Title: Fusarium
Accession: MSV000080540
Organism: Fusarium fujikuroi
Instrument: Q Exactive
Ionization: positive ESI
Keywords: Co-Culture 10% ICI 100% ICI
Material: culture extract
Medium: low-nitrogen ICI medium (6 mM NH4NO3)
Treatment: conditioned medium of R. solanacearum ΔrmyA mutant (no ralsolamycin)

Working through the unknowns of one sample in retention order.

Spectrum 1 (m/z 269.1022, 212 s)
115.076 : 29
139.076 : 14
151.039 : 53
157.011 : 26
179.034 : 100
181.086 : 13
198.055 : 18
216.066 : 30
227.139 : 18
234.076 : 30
C13H17O6+; most likely C13H16O6 as [M+H]+. No structure assigned. (p = 0.77).
Peak assignments: 115.076 = C6H11O2+; 139.076 = C8H11O2+; 151.039 = C8H7O3+; 179.034 = C9H7O4+ loss of C4H10O2; 181.086 = C10H13O3+ loss of C3H4O3

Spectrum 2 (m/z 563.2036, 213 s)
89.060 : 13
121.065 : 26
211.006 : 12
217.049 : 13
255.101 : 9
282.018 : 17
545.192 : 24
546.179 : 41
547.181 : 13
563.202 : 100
Mass differences fit NH3 to 546.179. Small ions: 121.065 C8H9O+, 89.060 C4H9O2+. Possible markers: 89.060 (polyethylene glycol unit).

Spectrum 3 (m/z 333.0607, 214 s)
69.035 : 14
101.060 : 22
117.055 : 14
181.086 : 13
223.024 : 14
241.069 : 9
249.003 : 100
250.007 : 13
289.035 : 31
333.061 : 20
Formula candidates: C16H13O8+ (score 0.91, explains 57%). If C16H13O8+: assigned ions: 289.035 C14H9O7+, 223.024 C10H7O6+, 69.035 C4H5O+.

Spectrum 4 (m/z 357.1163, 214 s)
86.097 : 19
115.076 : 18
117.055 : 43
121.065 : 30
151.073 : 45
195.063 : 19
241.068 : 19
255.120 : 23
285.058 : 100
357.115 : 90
Small ions: 121.065 C8H9O+, 117.055 C5H9O3+, 115.076 C6H11O2+, 86.097 C5H12N+. Possible markers: 86.097 (leucine or isoleucine immonium).

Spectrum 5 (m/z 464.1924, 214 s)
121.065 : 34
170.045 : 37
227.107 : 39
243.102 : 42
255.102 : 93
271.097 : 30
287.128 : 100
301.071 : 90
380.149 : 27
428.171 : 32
Formula candidates: C23H30NO9+ (score 0.31, explains 96%). Small ions: 121.065 C8H9O+.

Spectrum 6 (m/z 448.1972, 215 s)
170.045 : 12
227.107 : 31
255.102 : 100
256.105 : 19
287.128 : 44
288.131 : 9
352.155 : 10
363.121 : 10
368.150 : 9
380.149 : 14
C23H30NO8+; most likely C23H29NO8 as [M+H]+. No structure assigned. This scan alone may not settle the call. (p = 0.71).
Peak assignments: 170.045 = C7H8NO4+; 227.107 = C15H15O2+; 255.102 = C16H15O3+; 287.128 = C17H19O4+; 352.155 = C21H22NO4+ loss of C2H8O4; 368.150 = C21H22NO5+ loss of C2H8O3; 380.149 = C22H22NO5+ loss of CH8O3

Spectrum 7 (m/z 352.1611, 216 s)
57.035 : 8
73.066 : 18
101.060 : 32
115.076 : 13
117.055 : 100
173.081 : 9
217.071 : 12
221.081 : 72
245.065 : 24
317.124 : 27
Ion formula probably C14H26NO9+. (p = 0.65).
Peak assignments: 57.035 = C3H5O+; 73.066 = C4H9O+; 101.060 = C5H9O2+; 115.076 = C6H11O2+; 117.055 = C5H9O3+; 173.081 = C8H13O4+; 217.071 = C9H13O6+; 221.081 = C12H13O4+; 317.124 = C14H21O8+ loss of H2O + NH3

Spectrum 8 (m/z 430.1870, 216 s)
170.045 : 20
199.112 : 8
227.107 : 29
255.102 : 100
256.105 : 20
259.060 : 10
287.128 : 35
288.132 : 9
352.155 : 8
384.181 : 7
C23H28NO7+; most likely C23H27NO7 as [M+H]+. No structure assigned. (p = 0.82).
Peak assignments: 170.045 = C7H8NO4+; 199.112 = C14H15O+; 227.107 = C15H15O2+; 255.102 = C16H15O3+; 259.060 = C14H11O5+; 287.128 = C17H19O4+; 352.155 = C21H22NO4+ loss of C2H6O3; 384.181 = C22H26NO5+ loss of CH2O2

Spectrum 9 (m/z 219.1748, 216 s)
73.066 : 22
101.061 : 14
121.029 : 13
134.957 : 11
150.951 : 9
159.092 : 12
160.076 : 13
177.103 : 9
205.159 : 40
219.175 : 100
No confident match or formula.

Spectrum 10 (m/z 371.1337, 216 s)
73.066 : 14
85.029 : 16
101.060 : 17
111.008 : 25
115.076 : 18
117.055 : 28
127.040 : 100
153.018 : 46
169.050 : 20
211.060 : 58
C17H23O9+; most likely C17H22O9 as [M+H]+. No structure assigned. (p = 0.84).
Peak assignments: 73.066 = C4H9O+; 85.029 = C4H5O2+; 101.060 = C5H9O2+; 111.008 = C5H3O3+; 115.076 = C6H11O2+; 117.055 = C5H9O3+; 127.040 = C6H7O3+; 153.018 = C7H5O4+; 169.050 = C8H9O4+; 211.060 = C10H11O5+

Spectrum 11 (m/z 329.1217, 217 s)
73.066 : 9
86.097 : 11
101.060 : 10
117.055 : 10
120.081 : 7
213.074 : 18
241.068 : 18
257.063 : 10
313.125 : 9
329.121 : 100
Small ions: 120.081 C8H10N+, 117.055 C5H9O3+, 101.060 C5H9O2+, 86.097 C5H12N+. Possible markers: 120.081 (phenylalanine immonium), 86.097 (leucine or isoleucine immonium).

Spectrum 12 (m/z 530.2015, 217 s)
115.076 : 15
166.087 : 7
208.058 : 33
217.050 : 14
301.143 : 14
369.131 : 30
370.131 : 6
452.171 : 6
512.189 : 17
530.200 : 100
Formula candidates: C25H33NNaO10+ (score 0.16, explains 84%). Small ions: 115.076 C6H11O2+.

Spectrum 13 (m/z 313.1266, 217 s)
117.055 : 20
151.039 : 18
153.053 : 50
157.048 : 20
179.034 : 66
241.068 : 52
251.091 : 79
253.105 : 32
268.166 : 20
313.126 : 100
Small ions: 117.055 C5H9O3+.

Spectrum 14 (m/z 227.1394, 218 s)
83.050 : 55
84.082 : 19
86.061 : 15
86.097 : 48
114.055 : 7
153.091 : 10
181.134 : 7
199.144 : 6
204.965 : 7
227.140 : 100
C11H19N2O3+; most likely C11H18N2O3 as [M+H]+. No structure assigned. Class: Carboxylic acids and derivatives. (p = 0.79).
Peak assignments: 83.050 = C5H7O+; 84.082 = C5H10N+; 86.061 = C4H8NO+; 86.097 = C5H12N+; 114.055 = C5H8NO2+; 153.091 = C9H13O2+ loss of C2H6N2O; 181.134 = C10H17N2O+ loss of CH2O2; 199.144 = C10H19N2O2+ loss of CO; 227.140 = C11H19N2O3+ (precursor)

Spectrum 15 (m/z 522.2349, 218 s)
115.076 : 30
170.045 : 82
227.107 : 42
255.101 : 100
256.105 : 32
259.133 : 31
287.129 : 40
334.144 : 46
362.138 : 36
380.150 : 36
Small ions: 115.076 C6H11O2+.

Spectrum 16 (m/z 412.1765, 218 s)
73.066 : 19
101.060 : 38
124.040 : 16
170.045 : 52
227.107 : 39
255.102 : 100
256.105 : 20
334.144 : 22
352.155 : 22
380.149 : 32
Reads as metal adduct ion. (p = 0.51)

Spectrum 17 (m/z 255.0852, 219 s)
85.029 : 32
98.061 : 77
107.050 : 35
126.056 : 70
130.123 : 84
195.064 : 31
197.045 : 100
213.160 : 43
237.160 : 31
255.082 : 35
Mass differences fit C2H4O2 to 195.064. Small ions: 126.056 C6H8NO2+, 107.050 C7H7O+, 98.061 C5H8NO+, 85.029 C4H5O2+.

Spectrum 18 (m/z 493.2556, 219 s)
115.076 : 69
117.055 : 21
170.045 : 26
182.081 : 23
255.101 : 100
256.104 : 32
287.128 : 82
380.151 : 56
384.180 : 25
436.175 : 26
Small ions: 117.055 C5H9O3+, 115.076 C6H11O2+.

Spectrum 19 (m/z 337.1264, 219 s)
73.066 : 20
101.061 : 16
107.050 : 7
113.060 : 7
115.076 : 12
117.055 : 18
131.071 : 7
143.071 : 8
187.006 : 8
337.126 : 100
Small ions: 143.071 C7H11O3+, 131.071 C6H11O3+, 117.055 C5H9O3+, 115.076 C6H11O2+, 113.060 C6H9O2+, 107.050 C7H7O+, 101.061 C5H9O2+.

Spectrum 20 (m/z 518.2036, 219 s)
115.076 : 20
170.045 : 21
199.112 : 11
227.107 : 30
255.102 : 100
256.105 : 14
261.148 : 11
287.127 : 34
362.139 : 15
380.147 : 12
Small ions: 115.076 C6H11O2+.

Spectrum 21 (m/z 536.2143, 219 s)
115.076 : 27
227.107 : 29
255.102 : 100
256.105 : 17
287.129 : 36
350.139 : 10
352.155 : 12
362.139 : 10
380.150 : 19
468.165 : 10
Small ions: 115.076 C6H11O2+.

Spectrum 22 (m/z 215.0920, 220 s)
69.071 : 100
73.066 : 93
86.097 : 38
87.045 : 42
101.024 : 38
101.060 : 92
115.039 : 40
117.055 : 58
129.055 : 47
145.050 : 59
Small ions: 129.055 C6H9O3+, 117.055 C5H9O3+, 115.039 C5H7O3+, 101.060 C5H9O2+, 101.024 C4H5O3+, 87.045 C4H7O2+, 73.066 C4H9O+.

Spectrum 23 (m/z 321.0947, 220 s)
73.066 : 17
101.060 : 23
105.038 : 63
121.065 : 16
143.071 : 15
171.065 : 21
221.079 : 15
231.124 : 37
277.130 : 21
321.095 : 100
The ion is C14H18NaO7+. This ion alone may not settle the call.

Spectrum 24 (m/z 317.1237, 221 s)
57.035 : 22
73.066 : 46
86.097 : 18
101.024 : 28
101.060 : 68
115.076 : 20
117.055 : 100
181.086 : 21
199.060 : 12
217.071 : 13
Small ions: 117.055 C5H9O3+, 115.076 C6H11O2+, 101.060 C5H9O2+, 101.024 C4H5O3+, 86.097 C5H12N+. Possible markers: 86.097 (leucine or isoleucine immonium).

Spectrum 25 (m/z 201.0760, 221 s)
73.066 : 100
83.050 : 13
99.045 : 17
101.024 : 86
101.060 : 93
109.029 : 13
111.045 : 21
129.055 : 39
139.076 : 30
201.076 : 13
Ion formula probably C9H13O5+. (p = 0.82).
Peak assignments: 73.066 = C4H9O+; 83.050 = C5H7O+; 99.045 = C5H7O2+; 101.024 = C4H5O3+; 101.060 = C5H9O2+; 109.029 = C6H5O2+ loss of C3H8O3; 111.045 = C6H7O2+ loss of C3H6O3; 129.055 = C6H9O3+ loss of C3H4O2; 139.076 = C8H11O2+ loss of CH2O3; 201.076 = C9H13O5+ (precursor)

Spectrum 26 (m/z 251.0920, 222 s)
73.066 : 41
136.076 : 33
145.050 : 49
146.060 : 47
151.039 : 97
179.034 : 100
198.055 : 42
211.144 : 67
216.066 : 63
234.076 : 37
Unassigned.

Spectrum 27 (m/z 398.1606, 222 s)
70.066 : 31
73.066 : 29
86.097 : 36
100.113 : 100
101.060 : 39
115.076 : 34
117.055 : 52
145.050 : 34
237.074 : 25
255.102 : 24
Formula candidates: C22H24NO6+ (score 0.28, explains 77%). Small ions: 117.055 C5H9O3+, 115.076 C6H11O2+, 101.060 C5H9O2+, 100.113 C6H14N+, 86.097 C5H12N+. Possible markers: 86.097 (leucine or isoleucine immonium).

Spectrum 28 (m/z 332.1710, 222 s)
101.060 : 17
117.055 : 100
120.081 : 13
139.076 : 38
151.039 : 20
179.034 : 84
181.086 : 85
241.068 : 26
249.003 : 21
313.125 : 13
Small ions: 120.081 C8H10N+, 117.055 C5H9O3+, 101.060 C5H9O2+.

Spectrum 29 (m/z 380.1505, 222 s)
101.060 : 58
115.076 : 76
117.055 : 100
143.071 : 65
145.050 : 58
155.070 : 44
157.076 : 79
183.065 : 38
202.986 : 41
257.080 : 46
Small ions: 157.076 C10H9N2+, 143.071 C7H11O3+, 117.055 C5H9O3+, 115.076 C6H11O2+, 101.060 C5H9O2+.

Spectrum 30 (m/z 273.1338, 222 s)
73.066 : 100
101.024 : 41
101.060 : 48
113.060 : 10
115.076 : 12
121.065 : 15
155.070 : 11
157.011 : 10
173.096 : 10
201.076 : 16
Small ions: 121.065 C8H9O+, 115.076 C6H11O2+, 113.060 C6H9O2+, 101.060 C5H9O2+, 101.024 C4H5O3+.

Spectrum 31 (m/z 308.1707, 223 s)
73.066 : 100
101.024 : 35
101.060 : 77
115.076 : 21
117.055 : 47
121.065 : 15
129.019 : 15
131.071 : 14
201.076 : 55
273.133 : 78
Ion formula probably C13H26NO7+. (p = 0.65).
Peak assignments: 73.066 = C4H9O+; 101.024 = C4H5O3+; 101.060 = C5H9O2+; 115.076 = C6H11O2+; 117.055 = C5H9O3+; 121.065 = C8H9O+; 129.019 = C5H5O4+; 131.071 = C6H11O3+; 273.133 = C13H21O6+ loss of H2O + NH3

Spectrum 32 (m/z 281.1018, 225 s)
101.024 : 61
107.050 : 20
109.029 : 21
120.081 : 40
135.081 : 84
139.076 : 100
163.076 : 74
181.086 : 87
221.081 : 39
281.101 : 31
Mass differences fit C2H4O2 to 221.081. Small ions: 135.081 C9H11O+, 120.081 C8H10N+, 109.029 C6H5O2+, 107.050 C7H7O+, 101.024 C4H5O3+. Possible markers: 120.081 (phenylalanine immonium).

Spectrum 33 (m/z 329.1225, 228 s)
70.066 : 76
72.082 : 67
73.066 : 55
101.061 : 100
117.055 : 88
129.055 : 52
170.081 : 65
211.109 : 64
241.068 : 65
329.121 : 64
Small ions: 129.055 C6H9O3+, 117.055 C5H9O3+, 101.061 C5H9O2+.

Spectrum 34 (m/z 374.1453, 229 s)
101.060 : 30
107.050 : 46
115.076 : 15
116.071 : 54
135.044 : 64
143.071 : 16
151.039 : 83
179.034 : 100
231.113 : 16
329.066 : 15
Small ions: 143.071 C7H11O3+, 116.071 C5H10NO2+, 115.076 C6H11O2+, 107.050 C7H7O+, 101.060 C5H9O2+.
